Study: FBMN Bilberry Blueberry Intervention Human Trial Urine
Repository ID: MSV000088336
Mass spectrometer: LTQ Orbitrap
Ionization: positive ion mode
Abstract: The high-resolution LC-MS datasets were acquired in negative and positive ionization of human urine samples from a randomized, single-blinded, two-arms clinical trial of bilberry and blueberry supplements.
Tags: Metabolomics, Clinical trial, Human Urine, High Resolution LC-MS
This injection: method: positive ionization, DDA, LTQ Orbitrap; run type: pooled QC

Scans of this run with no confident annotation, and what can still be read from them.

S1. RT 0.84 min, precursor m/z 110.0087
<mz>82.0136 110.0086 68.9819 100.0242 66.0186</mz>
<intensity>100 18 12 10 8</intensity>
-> Likely magnesium adduct ion: MgC3H4NO2+. (p = 0.71)

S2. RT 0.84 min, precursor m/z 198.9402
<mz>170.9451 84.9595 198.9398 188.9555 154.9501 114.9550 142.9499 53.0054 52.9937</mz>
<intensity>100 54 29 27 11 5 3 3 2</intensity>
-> Likely inorganic or metal-containing ion. (p = 0.80)

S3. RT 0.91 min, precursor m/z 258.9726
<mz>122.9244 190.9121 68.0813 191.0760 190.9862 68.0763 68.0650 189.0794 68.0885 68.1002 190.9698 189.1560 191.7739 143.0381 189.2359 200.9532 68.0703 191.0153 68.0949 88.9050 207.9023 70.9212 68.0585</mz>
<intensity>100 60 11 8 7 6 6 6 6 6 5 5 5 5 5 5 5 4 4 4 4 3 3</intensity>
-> Likely inorganic or metal-containing ion. (p = 0.80)

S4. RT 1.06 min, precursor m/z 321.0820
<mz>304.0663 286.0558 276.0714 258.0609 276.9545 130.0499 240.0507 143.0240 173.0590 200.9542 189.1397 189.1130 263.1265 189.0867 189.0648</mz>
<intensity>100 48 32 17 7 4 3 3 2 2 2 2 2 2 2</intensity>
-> Best ion formula, uncertain: C12H17O10+. This scan alone may not settle the call. Some main peaks are unassigned, so the spectrum may be mixed.

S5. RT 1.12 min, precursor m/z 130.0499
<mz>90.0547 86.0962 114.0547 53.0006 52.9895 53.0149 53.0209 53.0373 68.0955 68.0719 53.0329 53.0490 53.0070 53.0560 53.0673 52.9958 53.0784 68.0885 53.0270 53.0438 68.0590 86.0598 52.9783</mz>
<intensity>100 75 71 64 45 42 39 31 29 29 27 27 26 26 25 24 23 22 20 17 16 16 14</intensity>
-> The ion is C5H8NO3+. Some main peaks are unassigned, so the spectrum may be mixed.

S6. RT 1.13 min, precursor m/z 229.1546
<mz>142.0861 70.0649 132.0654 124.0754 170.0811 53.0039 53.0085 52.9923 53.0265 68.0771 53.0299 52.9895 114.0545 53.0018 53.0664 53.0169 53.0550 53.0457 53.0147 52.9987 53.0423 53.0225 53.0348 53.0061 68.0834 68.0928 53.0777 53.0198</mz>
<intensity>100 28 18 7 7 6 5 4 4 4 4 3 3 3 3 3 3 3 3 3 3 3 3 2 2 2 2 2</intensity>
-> C11H21N2O3+; most likely C11H21N2O3 as [M]+. No structure assigned. (p = 0.75).
Assigned peaks: 170.0811: C8H12NO3+ (C3H9N lost); 142.0861: C7H12NO2+ (C4H9NO lost); 132.0654: C5H10NO3+ (C6H11N lost); 124.0754: C7H10NO+ (C4H11NO2 lost); 70.0649: C4H8N+ (C7H13NO3 lost)
Ranked candidates: 19% C[N+](C)(C)CCC(=O)N1CCCC1C(=O)O as [M]+ (in silico); 3% Tmap, CC(C(=O)N1CCCC1C(=O)[O-])[N+](C)(C)C as [M]+; 78% something else

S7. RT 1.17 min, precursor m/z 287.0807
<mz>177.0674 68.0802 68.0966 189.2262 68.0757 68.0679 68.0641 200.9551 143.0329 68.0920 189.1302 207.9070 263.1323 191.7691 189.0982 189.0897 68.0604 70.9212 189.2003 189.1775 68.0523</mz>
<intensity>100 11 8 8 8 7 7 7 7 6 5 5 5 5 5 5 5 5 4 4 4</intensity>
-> Best ion formula, uncertain: C9H21O6P2+. This scan alone may not settle the call. (p = 0.73).
Assigned peaks: 177.0674: C7H14O3P+ (C2H7O3P lost)
Ranked candidates for C9H20O6P2 [M+H]+: 29% CCC1(COP(C)(=O)OC)COP(C)(=O)OC1; 71% something else

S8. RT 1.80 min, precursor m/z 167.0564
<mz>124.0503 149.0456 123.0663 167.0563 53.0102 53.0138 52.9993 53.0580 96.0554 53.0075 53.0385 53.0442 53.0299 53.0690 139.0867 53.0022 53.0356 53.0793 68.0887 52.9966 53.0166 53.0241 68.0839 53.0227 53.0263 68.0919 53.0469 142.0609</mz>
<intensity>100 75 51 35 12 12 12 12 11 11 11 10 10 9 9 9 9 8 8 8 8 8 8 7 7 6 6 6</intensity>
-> Tentatively 3-Methylxanthine, Cn1c(=O)[nH]c(=O)c2[nH]cnc21 (C6H6N4O2, [M+H]+). (p = 0.56).
Assigned peaks: 167.0563: C6H7N4O2+ precursor; 149.0456: C6H5N4O+ (H2O lost); 124.0503: C5H6N3O+ (HNCO lost); 123.0663: C5H7N4+ (CO2 lost); 96.0554: C4H6N3+ (C2HNO2 lost); 53.0385: C4H5+ (C2H2N4O2 lost); 53.0138: C2HN2+ (C4H6N2O2 lost); 53.0022: C3HO+ (C3H6N4O lost)
Ranked candidates for C6H6N4O2 [M+H]+: 56% 3-Methylxanthine, Cn1c(=O)[nH]c(=O)c2[nH]cnc21; 9% 7-methylxanthine, Cn1cnc2nc(O)nc(O)c21; 5% 7-Methyl-6,8-dioxypurin, Cn1c(=O)[nH]c2nc[nH]c(=O)c21; 30% something else

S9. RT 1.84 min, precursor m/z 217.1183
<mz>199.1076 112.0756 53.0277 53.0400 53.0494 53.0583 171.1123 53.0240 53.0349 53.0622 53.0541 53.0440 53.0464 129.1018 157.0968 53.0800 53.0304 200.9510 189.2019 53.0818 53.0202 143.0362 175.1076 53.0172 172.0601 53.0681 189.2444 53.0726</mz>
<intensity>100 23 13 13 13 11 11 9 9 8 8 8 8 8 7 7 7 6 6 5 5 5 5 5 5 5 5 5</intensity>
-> Best ion formula, uncertain: C9H17N2O4+. (p = 0.80).
Assigned peaks: 199.1076: C9H15N2O3+ (H2O lost); 175.1076: C7H15N2O3+ (C2H2O lost); 172.0601: C7H10NO4+ (C2H7N lost); 171.1123: C8H15N2O2+ (CH2O2 lost); 157.0968: C7H13N2O2+ (C2H4O2 lost); 129.1018: C6H13N2O+ (C3H4O3 lost); 112.0756: C6H10NO+ (C3H7NO3 lost)

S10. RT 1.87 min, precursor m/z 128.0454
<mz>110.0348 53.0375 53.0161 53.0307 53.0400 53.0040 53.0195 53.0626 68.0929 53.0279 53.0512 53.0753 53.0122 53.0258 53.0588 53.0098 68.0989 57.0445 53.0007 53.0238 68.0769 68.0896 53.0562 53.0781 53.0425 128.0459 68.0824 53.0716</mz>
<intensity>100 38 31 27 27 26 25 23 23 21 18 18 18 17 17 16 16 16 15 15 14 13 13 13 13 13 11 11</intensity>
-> C4H6N3O2+; most likely C4H5N3O2 as [M+H]+. No structure assigned. Some main peaks are unassigned, so the spectrum may be mixed.

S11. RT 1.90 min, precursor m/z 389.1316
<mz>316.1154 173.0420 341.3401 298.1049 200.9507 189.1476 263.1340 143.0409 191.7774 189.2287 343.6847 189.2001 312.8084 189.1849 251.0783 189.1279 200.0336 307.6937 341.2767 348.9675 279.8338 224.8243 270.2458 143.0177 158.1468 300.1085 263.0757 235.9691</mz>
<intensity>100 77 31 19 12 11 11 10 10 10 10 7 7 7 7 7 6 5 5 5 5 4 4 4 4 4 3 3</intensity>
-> Tentatively Tryptophan 2-C-mannoside, NC(Cc1c(C2OC(CO)C(O)C(O)C2O)[nH]c2ccccc12)C(=O)O (C17H22N2O7, [M+Na]+). This ion alone may not settle the call. (p = 0.53).
Assigned peaks: 316.1154: C15H19NNaO5+ (C2H3NO2 lost); 298.1049: C15H17NNaO4+ (C2H5NO3 lost); 251.0783: C13H12N2NaO2+ (C4H10O5 lost); 200.0336: C11H6NO3+ (C6H16NNaO4 lost); 189.1279: C13H17O+; 173.0420: C5H10NaO5+

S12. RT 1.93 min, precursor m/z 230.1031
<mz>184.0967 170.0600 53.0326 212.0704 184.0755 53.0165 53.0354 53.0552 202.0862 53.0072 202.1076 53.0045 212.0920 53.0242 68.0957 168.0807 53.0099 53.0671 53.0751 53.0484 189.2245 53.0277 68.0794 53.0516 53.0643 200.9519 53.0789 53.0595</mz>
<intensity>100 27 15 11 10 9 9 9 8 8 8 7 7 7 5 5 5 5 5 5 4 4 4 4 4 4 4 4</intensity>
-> Best ion formula, uncertain: C10H16NO5+. This scan alone may not settle the call. (p = 0.79).
Assigned peaks: 212.0920: C10H14NO4+ (H2O lost); 202.1076: C9H16NO4+ (CO lost); 184.0967: C9H14NO3+ (CH2O2 lost)

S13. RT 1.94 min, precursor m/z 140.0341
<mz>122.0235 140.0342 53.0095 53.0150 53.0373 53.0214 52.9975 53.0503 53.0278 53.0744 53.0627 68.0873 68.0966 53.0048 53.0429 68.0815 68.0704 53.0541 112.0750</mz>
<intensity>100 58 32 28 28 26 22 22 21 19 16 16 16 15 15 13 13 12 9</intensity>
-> The ion is C6H6NO3+. Some main peaks are unassigned, so the spectrum may be mixed.

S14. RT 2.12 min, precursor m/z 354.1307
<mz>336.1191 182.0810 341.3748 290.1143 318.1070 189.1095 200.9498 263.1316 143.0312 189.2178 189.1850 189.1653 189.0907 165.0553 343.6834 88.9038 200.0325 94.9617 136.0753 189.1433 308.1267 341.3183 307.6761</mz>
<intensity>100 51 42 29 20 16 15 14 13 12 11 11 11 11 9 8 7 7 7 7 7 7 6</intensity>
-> Best ion formula, uncertain: C15H20N3O7+. This scan alone may not settle the call. (p = 0.76).
Assigned peaks: 336.1191: C15H18N3O6+ (H2O lost); 318.1070: C15H16N3O5+ (2 H2O lost); 189.0907: C12H13O2+ (C3H7N3O5 lost); 182.0810: C9H12NO3+ (C6H8N2O4 lost); 136.0753: C8H10NO+

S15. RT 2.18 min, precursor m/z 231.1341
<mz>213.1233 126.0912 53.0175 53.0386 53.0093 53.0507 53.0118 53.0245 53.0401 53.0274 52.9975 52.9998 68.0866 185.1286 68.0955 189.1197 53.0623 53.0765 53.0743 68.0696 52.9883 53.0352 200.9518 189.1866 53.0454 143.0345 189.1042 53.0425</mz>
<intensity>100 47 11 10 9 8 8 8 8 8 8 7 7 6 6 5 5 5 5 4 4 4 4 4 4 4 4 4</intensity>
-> Best ion formula, uncertain: C10H19N2O4+. (p = 0.80).
Assigned peaks: 213.1233: C10H17N2O3+ (H2O lost); 185.1286: C9H17N2O2+ (CH2O2 lost); 143.0345: C6H7O4+ (C4H12N2 lost); 126.0912: C7H12NO+ (C3H7NO3 lost); 53.0386: C4H5+ (C6H14N2O4 lost)
Ranked candidates for C10H18N2O4 [M+H]+: 14% CC(=O)NC1CN2CCC(O)C2C(O)C1O; 4% 2-amino-4-morpholin-4-yl-6,8-dioxabicyclo[3.2.1]octan-3-ol, NC1C2COC(O2)C(N2CCOCC2)C1O; 82% something else

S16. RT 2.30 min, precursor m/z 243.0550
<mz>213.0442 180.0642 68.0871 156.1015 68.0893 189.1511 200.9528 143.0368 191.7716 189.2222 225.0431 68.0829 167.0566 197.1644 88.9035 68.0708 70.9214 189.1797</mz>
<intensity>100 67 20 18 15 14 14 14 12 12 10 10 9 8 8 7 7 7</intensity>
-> Losses from the precursor: H2O to 225.0431, CH2O to 213.0442. Ranked ion formulas (unconfirmed): C8H11N4O3S+ (34% of fragment height). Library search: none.

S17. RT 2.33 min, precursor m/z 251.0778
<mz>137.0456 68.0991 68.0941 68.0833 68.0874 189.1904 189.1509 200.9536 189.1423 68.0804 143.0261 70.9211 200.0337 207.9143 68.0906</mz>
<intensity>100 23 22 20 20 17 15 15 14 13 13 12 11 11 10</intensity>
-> The ion is C10H11N4O4+. This scan alone may not settle the call. Some main peaks are unassigned, so the spectrum may be mixed.

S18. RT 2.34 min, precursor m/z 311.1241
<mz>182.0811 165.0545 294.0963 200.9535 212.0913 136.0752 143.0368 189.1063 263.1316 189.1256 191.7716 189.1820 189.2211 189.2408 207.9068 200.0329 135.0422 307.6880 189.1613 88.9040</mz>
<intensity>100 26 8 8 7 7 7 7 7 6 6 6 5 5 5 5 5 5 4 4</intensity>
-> Tentatively Glutamyltyrosine, NC(CCC(=O)NC(Cc1ccc(O)cc1)C(=O)O)C(=O)O or a related isomer (C14H18N2O6, [M+H]+). Likely class: Carboxylic acids and derivatives. This scan alone may not settle the call. (p = 0.53).
Assigned peaks: 294.0963: C14H16NO6+ (NH3 lost); 212.0913: C10H14NO4+ (C4H5NO2 lost); 200.0329: C11H6NO3+ (C3H13NO3 lost); 182.0811: C9H12NO3+ (C5H7NO3 lost); 165.0545: C9H9O3+ (C5H10N2O3 lost); 136.0752: C8H10NO+ (C6H9NO5 lost)
Ranked candidates for C14H18N2O6 [M+H]+: 39% Glutamyltyrosine, NC(CCC(=O)NC(Cc1ccc(O)cc1)C(=O)O)C(=O)O; 13% alpha-Glutamyl-Tyrosine, NC(CCC(=O)O)C(=O)NC(Cc1ccc(O)cc1)C(=O)O; 48% something else

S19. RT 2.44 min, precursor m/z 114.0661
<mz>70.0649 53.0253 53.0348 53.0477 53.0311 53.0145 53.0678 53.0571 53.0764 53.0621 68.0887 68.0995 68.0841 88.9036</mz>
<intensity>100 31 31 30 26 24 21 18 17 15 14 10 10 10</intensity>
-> C4H8N3O+; most likely C4H7N3O as [M+H]+. No structure assigned. Some main peaks are unassigned, so the spectrum may be mixed.
